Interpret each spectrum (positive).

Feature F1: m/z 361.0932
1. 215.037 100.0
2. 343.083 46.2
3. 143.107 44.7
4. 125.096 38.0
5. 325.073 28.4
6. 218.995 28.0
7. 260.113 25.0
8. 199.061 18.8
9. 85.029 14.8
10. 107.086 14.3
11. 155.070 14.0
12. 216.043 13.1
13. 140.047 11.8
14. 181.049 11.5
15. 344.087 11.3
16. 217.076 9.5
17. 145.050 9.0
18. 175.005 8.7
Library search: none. No confident formula. Neutral losses: H2O to 343.083, 2 H2O to 325.073, C6H10O4 to 215.037. Low-mass fragments fit 107.086 C8H11+, 85.029 C4H5O2+. Eluted at 1.0 min.

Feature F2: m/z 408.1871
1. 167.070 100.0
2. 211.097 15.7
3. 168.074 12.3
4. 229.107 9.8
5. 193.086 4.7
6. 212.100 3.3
[M+NH4]+ of C17H26O10; a weak lead is COc1cc(CC(O)CO)cc(OC)c1OC1OC(CO)C(O)C(O)C1O or something close to it. Eluted at 0.9 min.
Peak assignments: 167.070 C9H11O3+ | 193.086 C11H13O3+ | 211.097 C11H15O4+ | 229.107 C11H17O5+
Candidates for C17H26O10 [M+NH4]+, with the chance of each: COc1cc(CC(O)CO)cc(OC)c1OC1OC(CO)C(O)C(O)C1O 53% | Todatriol glucoside, COc1cc(CC(O)COC2OC(CO)C(O)C(O)C2O)cc(O)c1OC 10% | COc1cc(CC(O)COC2OC(CO)C(O)C(O)C2O)cc(OC)c1O 6% | something else 31%

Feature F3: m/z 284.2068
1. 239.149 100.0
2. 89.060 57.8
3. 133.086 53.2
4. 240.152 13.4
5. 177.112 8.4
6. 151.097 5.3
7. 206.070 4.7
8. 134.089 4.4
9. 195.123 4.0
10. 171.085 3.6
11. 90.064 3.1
Tentatively 3,6,9,12,15-Pentaoxaheptadecan-1-ol, CCOCCOCCOCCOCCOCCO (C12H26O6, [M+NH4]+). Class: Organooxygen compounds. Eluted at 1.0 min.
Peak assignments: 89.060 C4H9O2+ | 133.086 C6H13O3+ | 151.097 C6H15O4+ | 239.149 C10H23O6+ (loss of C2H7N)
Candidates for C12H26O6 [M+NH4]+, with the chance of each: 3,6,9,12,15-Pentaoxaheptadecan-1-ol, CCOCCOCCOCCOCCOCCO 55% | something else 45%

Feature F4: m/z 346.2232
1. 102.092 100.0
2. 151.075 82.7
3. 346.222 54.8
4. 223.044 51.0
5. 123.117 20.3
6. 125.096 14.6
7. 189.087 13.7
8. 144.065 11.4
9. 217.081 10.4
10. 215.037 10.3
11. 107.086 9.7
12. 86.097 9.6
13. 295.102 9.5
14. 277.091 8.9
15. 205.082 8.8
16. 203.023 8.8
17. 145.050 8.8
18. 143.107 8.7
Ion C17H32NO6+, likely [M+H]+ of C17H31NO6; structure open. A better scan would help confirm this. Eluted at 1.0 min.
Peak assignments: 86.097 C5H12N+ | 102.092 C5H12NO+ | 107.086 C8H11+ | 123.117 C9H15+ | 125.096 C8H13O+ | 143.107 C8H15O2+ | 144.065 C6H10NO3+ | 145.050 C6H9O4+ | 151.075 C9H11O2+ | 346.222 C17H32NO6+ precursor
Candidates for C17H31NO6 [M+H]+, with the chance of each: CC1(C)CC(O)CC(C)(C)N1CCOC(=O)CCC(=O)OCCO (in silico) 13% | COC(=O)CC(OCCN1C(C)(C)CC(O)CC1(C)C)C(=O)OC 4% | something else 83%

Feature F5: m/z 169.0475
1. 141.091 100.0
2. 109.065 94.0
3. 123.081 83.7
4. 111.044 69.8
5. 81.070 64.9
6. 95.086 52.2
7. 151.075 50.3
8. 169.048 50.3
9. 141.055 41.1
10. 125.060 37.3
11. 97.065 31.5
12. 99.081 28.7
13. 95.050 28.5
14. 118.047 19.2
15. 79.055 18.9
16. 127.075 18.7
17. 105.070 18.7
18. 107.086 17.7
Best ion formula, uncertain: C6H10NaO4+. A better scan would help confirm this. Some main peaks are unassigned, so the spectrum may be mixed. Eluted at 0.9 min.

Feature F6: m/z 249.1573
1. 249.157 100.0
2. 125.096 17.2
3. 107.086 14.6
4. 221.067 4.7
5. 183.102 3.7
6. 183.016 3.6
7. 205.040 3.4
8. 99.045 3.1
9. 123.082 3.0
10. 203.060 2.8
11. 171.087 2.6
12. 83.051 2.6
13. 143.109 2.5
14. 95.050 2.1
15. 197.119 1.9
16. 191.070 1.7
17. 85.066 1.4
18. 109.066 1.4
Ion formula C12H22N2NaO2+; adduct and structure open. A better scan would help confirm this. Eluted at 1.0 min.
Peak assignments: 85.066 C5H9O+ | 107.086 C8H11+ | 125.096 C8H13O+ | 249.157 C12H22N2NaO2+ precursor
Candidates for C6H11NO [2M+Na]+, with the chance of each: N-Formylpiperidine, O=CN1CCCCC1 9% | 3-(2-methylpropyl)aziridin-2-one, CC(C)CC1NC1=O 3% | something else 88%

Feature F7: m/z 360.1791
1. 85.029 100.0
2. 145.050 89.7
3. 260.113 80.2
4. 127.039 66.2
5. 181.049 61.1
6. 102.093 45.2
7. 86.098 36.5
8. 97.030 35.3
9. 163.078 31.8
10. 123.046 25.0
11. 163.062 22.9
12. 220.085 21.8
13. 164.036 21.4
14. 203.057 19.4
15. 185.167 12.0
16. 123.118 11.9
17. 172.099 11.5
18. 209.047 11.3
Best ion formula, uncertain: C20H26NO5+. A better scan would help confirm this. Eluted at 0.8 min.
Peak assignments: 85.029 C4H5O2+ | 123.118 C9H15+ | 127.039 C6H7O3+ | 145.050 C6H9O4+ | 163.062 C9H9NO2+• | 181.049 C9H9O4+ | 203.057 C11H9NO3+•
Candidates for C20H25NO5 [M+H]+, with the chance of each: CCCCC(NCc1c(O)ccc2c3c(c(=O)oc12)CCCC3)C(=O)O 13% | CC(C)CC(NCc1c(O)ccc2c3c(c(=O)oc12)CCCC3)C(=O)O 6% | CCC(C)C(NCc1c(O)ccc2c3c(c(=O)oc12)CCCC3)C(=O)O 3% | something else 78%

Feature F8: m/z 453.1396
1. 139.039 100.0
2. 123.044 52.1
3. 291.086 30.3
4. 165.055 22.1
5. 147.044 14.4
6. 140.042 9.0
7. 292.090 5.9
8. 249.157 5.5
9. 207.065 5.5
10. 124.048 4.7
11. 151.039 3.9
[M+H]+ of C21H24O11; a weak lead is Catechin 7-O-glucopyranoside, OCC1OC(Oc2cc(O)c3c(c2)OC(c2ccc(O)c(O)c2)C(O)C3)C(O)C(O)C1O or something close to it. Class: Flavonoids. Eluted at 0.9 min.
Peak assignments: 123.044 C7H7O2+ | 139.039 C7H7O3+ | 147.044 C9H7O2+ | 165.055 C9H9O3+ | 207.065 C11H11O4+ | 291.086 C15H15O6+
Candidates for C21H24O11 [M+H]+, with the chance of each: Catechin 7-O-glucopyranoside, OCC1OC(Oc2cc(O)c3c(c2)OC(c2ccc(O)c(O)c2)C(O)C3)C(O)C(O)C1O 50% | Catechin-5-O-glucoside, OCC1OC(Oc2cc(O)cc3c2CC(O)C(c2ccc(O)c(O)c2)O3)C(O)C(O)C1O 17% | Catechin 4'-O-glucopyranoside, OCC1OC(Oc2ccc(C3Oc4cc(O)cc(O)c4CC3O)cc2O)C(O)C(O)C1O 7% | Catechin 3'-glucoside, OCC1OC(Oc2cc(C3Oc4cc(O)cc(O)c4CC3O)ccc2O)C(O)C(O)C1O 5% | something else 21%

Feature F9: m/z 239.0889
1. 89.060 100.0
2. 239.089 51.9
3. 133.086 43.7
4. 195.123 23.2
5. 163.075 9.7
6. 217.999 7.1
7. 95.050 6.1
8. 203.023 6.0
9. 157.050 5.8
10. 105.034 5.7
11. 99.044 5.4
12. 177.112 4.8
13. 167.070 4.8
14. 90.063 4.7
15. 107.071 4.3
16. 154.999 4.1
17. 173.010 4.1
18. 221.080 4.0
Ion C10H16NaO5+, likely [M+Na]+ of C10H16O5; structure open. A better scan would help confirm this. Eluted at 0.9 min.
Peak assignments: 89.060 C4H9O2+ | 95.050 C6H7O+ | 99.044 C5H7O2+ | 105.034 C7H5O+ | 107.071 C4H11O3+ | 133.086 C6H13O3+ | 157.050 C7H9O4+ (loss of C3H7NaO) | 163.075 C10H11O2+ (loss of H5NaO3) | 167.070 C9H11O3+ (loss of CH5NaO2) | 221.080 C10H14NaO4+ (loss of H2O) | 239.089 C10H16NaO5+ precursor

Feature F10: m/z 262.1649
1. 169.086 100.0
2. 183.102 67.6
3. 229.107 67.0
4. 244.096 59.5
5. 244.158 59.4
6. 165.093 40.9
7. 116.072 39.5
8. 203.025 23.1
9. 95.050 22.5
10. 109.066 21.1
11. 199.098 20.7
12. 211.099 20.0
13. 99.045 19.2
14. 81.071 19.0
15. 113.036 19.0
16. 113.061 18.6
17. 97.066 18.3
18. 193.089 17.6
Ion C12H24NO5+, likely [M+NH4]+ of C12H20O5; structure open. Eluted at 0.9 min.

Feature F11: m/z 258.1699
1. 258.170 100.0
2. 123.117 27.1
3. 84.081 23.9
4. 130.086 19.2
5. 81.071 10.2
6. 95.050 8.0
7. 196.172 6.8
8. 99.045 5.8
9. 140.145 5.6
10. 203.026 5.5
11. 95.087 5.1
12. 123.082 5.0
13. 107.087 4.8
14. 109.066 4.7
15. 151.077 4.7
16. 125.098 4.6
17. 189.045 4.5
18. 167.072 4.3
Best ion formula, uncertain: C13H24NO4+. A better scan would help confirm this. Eluted at 0.9 min.
Peak assignments: 81.071 C6H9+ | 84.081 C5H10N+ | 95.050 C6H7O+ | 123.117 C9H15+ | 130.086 C6H12NO2+ | 258.170 C13H24NO4+ precursor

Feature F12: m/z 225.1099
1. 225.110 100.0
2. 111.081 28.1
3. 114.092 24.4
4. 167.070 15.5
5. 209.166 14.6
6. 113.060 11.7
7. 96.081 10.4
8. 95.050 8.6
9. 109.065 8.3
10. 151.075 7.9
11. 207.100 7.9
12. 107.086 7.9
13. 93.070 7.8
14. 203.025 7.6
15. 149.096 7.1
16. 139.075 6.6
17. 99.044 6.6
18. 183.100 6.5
Best ion formula, uncertain: C10H18NaO4+. Eluted at 1.0 min.

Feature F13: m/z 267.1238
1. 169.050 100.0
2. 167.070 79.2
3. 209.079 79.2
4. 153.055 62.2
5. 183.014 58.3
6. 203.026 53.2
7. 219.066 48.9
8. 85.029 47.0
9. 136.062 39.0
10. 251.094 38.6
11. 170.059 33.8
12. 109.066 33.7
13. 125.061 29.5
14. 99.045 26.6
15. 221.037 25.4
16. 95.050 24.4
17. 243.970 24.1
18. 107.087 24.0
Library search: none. No confident formula. Low-mass fragments fit 85.029 C4H5O2+. Eluted at 0.9 min.

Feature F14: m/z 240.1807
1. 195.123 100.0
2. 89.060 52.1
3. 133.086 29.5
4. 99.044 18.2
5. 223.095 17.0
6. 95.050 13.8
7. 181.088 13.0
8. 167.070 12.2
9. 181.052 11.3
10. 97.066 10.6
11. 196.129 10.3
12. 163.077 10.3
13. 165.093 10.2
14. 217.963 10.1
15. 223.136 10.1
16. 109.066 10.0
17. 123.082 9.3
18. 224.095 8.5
Likely 3,6,9,12-Tetraoxatetradecan-1-ol, CCOCCOCCOCCOCCO (C10H22O5, [M+NH4]+). A better scan would help confirm this. Eluted at 0.8 min.
Peak assignments: 89.060 C4H9O2+ | 95.050 C6H7O+ | 99.044 C5H7O2+ | 195.123 C8H19O5+ (loss of C2H7N)
Candidates for C10H22O5 [M+NH4]+, with the chance of each: 3,6,9,12-Tetraoxatetradecan-1-ol, CCOCCOCCOCCOCCO 72% | something else 28%

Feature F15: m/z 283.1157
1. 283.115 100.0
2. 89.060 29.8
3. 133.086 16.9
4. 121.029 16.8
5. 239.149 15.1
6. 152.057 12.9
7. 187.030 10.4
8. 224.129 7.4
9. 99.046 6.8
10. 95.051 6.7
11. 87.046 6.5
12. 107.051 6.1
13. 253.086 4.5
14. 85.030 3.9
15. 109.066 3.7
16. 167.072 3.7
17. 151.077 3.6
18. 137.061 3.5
Best ion formula, uncertain: C12H20NaO6+. Eluted at 0.8 min.

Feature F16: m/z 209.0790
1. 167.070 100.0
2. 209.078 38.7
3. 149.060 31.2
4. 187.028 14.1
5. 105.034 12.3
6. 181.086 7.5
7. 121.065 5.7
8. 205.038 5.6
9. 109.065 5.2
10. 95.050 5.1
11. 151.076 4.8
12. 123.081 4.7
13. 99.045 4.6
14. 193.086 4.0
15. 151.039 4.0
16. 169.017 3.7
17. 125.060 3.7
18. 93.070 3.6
Best ion formula, uncertain: C9H14NaO4+. A better scan would help confirm this. Eluted at 0.9 min.
Peak assignments: 95.050 C6H7O+ | 99.045 C5H7O2+ | 105.034 C7H5O+ | 109.065 C7H9O+ | 121.065 C8H9O+ (loss of CH5NaO3) | 149.060 C9H9O2+ (loss of H5NaO2) | 151.076 C9H11O2+ (loss of H3NaO2) | 167.070 C9H11O3+ (loss of H3NaO) | 209.078 C9H14NaO4+ precursor

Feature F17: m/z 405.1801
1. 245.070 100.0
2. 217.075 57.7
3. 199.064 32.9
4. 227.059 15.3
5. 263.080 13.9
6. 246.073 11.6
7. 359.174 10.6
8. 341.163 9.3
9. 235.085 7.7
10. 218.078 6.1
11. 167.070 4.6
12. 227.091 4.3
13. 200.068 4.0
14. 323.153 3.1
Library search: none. Candidate ion formulas, none certain: C16H29N4O6S+ 0.13. Neutral losses: CH2O2 to 359.174. Eluted at 1.0 min.

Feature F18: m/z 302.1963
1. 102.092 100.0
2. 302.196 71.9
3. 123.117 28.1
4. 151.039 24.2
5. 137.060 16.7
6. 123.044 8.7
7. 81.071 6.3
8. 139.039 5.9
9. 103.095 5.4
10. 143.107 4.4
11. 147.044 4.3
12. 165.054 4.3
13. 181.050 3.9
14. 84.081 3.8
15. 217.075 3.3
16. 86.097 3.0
Likely CC1(C)CC(OC(=O)CCC(=O)O)CC(C)(C)N1CCO (C15H27NO5, [M+H]+). Eluted at 1.0 min.
Peak assignments: 81.071 C6H9+ | 102.092 C5H12NO+ | 123.044 C7H7O2+ | 123.117 C9H15+ | 137.060 C8H9O2+ | 139.039 C7H7O3+ | 143.107 C8H15O2+ | 147.044 C9H7O2+ | 151.039 C8H7O3+ | 165.054 C9H9O3+ | 302.196 C15H28NO5+ precursor
Candidates for C15H27NO5 [M+H]+, with the chance of each: CC1(C)CC(OC(=O)CCC(=O)O)CC(C)(C)N1CCO 71% | something else 29%

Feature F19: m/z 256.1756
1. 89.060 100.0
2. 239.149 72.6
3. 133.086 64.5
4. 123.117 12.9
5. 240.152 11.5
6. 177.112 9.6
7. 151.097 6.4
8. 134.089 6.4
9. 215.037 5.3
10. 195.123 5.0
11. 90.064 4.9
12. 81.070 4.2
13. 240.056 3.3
Likely pentaethylene glycol, OCCOCCOCCOCCOCCO (C10H22O6, [M+NH4]+). Class: Organooxygen compounds. Eluted at 1.0 min.
Peak assignments: 81.070 C6H9+ | 89.060 C4H9O2+ (*CCOCCO) | 123.117 C9H15+ | 133.086 C6H13O3+ (*CCOCCOCCO) | 151.097 C6H15O4+ (*OCCOCCOCCO) | 177.112 C8H17O4+ (*CCOCCOCCOCCO) | 195.123 C8H19O5+ (*OCCOCCOCCOCCO) | 239.149 C10H23O6+ (loss of NH3)
Candidates for C10H22O6 [M+NH4]+, with the chance of each: pentaethylene glycol, OCCOCCOCCOCCOCCO 89% | something else 11%

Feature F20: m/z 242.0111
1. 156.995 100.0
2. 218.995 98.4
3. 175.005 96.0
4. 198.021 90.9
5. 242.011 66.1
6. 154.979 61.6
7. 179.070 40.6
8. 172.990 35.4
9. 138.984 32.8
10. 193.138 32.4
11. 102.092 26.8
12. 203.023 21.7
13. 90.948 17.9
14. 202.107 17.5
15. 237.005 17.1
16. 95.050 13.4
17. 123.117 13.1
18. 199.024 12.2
Likely iron adduct ion: FeC8H12NO4+. Eluted at 0.9 min.

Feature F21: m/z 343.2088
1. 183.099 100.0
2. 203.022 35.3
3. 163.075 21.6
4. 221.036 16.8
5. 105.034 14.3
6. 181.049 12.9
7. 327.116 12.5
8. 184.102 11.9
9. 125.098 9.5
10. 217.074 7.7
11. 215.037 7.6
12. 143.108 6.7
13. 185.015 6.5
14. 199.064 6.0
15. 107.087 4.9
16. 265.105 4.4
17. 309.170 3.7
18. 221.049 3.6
Best ion formula, uncertain: C16H32NaO6+. Eluted at 1.0 min.
Peak assignments: 105.034 C7H5O+ | 163.075 C10H11O2+ | 183.099 C8H16NaO3+

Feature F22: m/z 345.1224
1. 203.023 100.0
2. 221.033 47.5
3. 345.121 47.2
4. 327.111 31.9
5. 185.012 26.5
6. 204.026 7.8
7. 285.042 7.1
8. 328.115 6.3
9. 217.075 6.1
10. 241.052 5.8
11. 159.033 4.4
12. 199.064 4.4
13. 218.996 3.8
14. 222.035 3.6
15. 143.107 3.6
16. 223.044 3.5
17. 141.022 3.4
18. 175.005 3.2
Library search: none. Candidate ion formulas, none certain: C14H22N2O6P+ 0.12. Neutral losses: H2O to 327.111. Eluted at 0.9 min.

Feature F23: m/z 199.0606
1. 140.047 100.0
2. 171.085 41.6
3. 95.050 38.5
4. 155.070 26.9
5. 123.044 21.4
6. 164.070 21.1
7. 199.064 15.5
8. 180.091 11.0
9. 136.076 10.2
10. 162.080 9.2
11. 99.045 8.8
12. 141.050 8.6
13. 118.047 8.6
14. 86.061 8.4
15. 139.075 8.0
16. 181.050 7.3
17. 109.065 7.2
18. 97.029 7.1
Ion C9H11O5+, likely [M+H]+ of C9H10O5; structure open. Class: Benzene and substituted derivatives. A better scan would help confirm this. Eluted at 1.0 min.
Peak assignments: 95.050 C6H7O+ | 97.029 C5H5O2+ | 99.045 C5H7O2+ | 109.065 C7H9O+ (loss of C2H2O4) | 123.044 C7H7O2+ (loss of C2H4O3) | 140.047 C7H8O3+• | 155.070 C8H11O3+ (loss of CO2) | 181.050 C9H9O4+ (loss of H2O)
Candidates for C9H10O5 [M+H]+, with the chance of each: Syringic acid, COc1cc(C(=O)O)cc(OC)c1O 30% | 3-Hydroxy-4,5-dimethoxybenzoic acid, COc1cc(C(=O)O)cc(O)c1OC 14% | something else 56%

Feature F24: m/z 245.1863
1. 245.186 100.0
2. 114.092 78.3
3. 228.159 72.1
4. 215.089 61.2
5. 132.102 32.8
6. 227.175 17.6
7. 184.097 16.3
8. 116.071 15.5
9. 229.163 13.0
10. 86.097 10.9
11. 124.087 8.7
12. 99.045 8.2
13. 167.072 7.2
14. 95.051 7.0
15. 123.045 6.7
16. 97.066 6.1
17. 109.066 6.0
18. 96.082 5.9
Ion C12H25N2O3+, likely [M+H]+ of C12H24N2O3; structure open. Eluted at 0.8 min.
Peak assignments: 86.097 C5H12N+ | 99.045 C5H7O2+ | 114.092 C6H12NO+ | 116.071 C5H10NO2+ | 132.102 C6H14NO2+ | 227.175 C12H23N2O2+ (loss of H2O) | 228.159 C12H22NO3+ (loss of NH3) | 245.186 C12H25N2O3+ precursor
Candidates for C12H24N2O3 [M+H]+, with the chance of each: N-(6-aminohexanoyl)-6-aminohexanoic acid, NCCCCCC(=O)NCCCCCC(=O)O 38% | 5-[(5-amino-2-methylpentanoyl)amino]-2-methylpentanoic acid, CC(CCCNC(=O)C(C)CCCN)C(=O)O 4% | 6-[(5-amino-2-methylpentanoyl)amino]hexanoic acid, CC(CCCN)C(=O)NCCCCCC(=O)O 4% | something else 54%

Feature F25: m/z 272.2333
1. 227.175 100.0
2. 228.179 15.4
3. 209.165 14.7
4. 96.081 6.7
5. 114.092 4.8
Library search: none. Candidate ion formulas, none certain: C14H30N3O2+ 0.45. Neutral losses: C2H7N to 227.175. Low-mass fragments fit 96.081 C6H10N+. Eluted at 0.9 min.

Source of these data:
Listed for the study as a whole: Homo sapiens, environmental samples
Acquired on: Orbitrap (Q-Exactive)
Preparation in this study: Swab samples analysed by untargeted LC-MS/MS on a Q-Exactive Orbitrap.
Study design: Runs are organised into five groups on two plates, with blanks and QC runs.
Material: swab
Accession: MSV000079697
